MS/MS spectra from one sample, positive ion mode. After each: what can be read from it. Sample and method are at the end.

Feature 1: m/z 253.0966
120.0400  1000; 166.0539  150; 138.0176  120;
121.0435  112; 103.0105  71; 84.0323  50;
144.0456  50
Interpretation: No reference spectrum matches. Formula candidates: C7H17N4O4S+ (65% of fragment height). Eluted at 0.7 min.

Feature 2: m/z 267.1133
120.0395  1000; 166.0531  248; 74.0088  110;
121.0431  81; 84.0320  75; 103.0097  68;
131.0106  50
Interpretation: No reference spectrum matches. Formula candidates: C8H19N4O4S+ (81% of fragment height). The first would be C8H18N4O4S as [M+H]+. Eluted at 0.9 min.

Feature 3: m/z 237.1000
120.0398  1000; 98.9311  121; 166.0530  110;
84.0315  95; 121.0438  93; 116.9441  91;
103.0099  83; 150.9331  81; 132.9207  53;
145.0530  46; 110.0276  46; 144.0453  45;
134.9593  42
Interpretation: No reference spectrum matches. Formula candidates: C10H13N4O3+ (35% of fragment height). Eluted at 0.9 min.

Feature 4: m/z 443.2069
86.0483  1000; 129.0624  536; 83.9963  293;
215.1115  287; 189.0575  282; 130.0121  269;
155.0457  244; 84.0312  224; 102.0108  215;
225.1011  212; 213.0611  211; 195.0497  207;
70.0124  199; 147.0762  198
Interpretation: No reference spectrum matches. No confident formula. Eluted at 2.5 min.

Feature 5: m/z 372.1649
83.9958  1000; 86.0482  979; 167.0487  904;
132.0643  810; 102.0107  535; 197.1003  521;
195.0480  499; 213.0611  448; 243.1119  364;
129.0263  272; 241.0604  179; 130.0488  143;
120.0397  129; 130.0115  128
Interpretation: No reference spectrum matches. No confident formula. By mass alone: 132.0643 C5H10NO3+. Eluted at 2.6 min.

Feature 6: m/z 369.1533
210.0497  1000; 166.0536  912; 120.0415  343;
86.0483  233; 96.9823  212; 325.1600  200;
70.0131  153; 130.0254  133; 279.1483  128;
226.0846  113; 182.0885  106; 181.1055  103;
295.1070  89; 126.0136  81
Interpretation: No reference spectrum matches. No confident formula. Losses from the precursor: CO2 to 325.1600. Eluted at 2.9 min.

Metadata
Mass spectrometer: impact HD
Preparation in this study: Culture extracts by C18 SPE, resuspended in 80% methanol with amitriptyline standard; UltiMate 3000 UPLC, Kinetex C18 column (50x2.1 mm), Maxis Q-TOF, ESI positive, 5-100% acetonitrile gradient.
Sample metadata: run type: medium control; extract: water; setting: growth temperature 28 C; medium: DSMZ medium 1
Dataset: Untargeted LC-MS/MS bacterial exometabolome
